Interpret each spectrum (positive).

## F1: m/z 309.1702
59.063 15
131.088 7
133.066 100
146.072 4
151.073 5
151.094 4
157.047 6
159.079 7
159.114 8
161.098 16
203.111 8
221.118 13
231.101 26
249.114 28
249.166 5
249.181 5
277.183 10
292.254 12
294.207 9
Tentative composition C17H25O5+. It comes off at 1.2 min.

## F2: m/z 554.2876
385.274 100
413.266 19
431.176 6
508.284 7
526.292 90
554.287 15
Losses from the precursor: CO to 526.292, C2H8NO4P to 413.266. Candidate ion formulas, none certain: C25H45N3NaO7S+ (score 0.16, explains 88%). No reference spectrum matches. It comes off at 1.3 min.

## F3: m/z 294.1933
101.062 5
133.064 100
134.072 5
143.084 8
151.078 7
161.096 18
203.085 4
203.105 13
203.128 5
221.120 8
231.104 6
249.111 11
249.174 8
Formula: undetermined. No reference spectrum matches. It comes off at 1.2 min.

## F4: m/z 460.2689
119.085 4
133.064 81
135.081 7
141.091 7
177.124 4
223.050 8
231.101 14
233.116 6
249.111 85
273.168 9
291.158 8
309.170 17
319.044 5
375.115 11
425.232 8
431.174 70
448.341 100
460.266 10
Likely formula C26H34O6 ([M+NH4]+, ion C26H38NO6+). It comes off at 1.3 min.
Assigned peaks: 119.085 C9H11+ | 133.064 C9H9O+ | 135.081 C9H11O+ | 141.091 C8H13O2+ | 231.101 C14H15O3+ | 233.116 C14H17O3+ | 249.111 C14H17O4+ | 273.168 C14H25O5+ (loss of C12H13NO) | 291.158 C17H23O4+ (loss of C9H15NO2) | 309.170 C17H25O5+ (loss of C9H13NO) | 425.232 C26H33O5+ (loss of H2O + NH3) | 460.266 C26H38NO6+ precursor

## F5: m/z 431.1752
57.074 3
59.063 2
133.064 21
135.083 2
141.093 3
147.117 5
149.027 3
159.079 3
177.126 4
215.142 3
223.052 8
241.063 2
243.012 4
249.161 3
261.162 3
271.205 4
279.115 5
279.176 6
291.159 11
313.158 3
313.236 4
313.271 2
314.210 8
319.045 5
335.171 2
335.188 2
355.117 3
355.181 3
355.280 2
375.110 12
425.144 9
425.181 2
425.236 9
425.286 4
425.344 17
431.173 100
Losses from the precursor: C4H8 to 375.110. Small ions: 147.117 C11H15+. Formula: undetermined. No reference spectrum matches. It comes off at 1.3 min.

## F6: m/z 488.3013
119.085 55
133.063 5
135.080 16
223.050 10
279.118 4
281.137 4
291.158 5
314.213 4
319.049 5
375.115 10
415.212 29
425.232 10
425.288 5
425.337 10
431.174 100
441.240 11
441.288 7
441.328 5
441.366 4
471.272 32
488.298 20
Losses from the precursor: NH3 to 471.272. Small ions: 119.085 C9H11+. Formula: undetermined. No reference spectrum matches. It comes off at 1.3 min.

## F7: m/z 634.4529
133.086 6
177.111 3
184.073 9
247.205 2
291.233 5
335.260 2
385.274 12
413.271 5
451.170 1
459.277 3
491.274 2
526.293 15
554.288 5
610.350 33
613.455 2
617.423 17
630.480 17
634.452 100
Ion formula C33H64NO10+; adduct and structure open. It comes off at 1.3 min.

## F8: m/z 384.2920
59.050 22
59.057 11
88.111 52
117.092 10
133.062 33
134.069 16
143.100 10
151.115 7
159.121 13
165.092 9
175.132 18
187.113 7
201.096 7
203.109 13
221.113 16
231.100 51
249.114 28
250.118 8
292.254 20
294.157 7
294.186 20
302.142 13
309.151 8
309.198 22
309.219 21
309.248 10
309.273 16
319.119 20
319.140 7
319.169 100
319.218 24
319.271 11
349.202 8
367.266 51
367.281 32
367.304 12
Losses from the precursor: NH3 to 367.266. Small ions: 88.111 C5H14N+. Formula: undetermined. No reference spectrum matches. It comes off at 1.2 min.

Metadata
Source: Mus musculus
Run details: method: QTOF positive mode; material: retinal tissue; sex: male; time: 1 year old
Data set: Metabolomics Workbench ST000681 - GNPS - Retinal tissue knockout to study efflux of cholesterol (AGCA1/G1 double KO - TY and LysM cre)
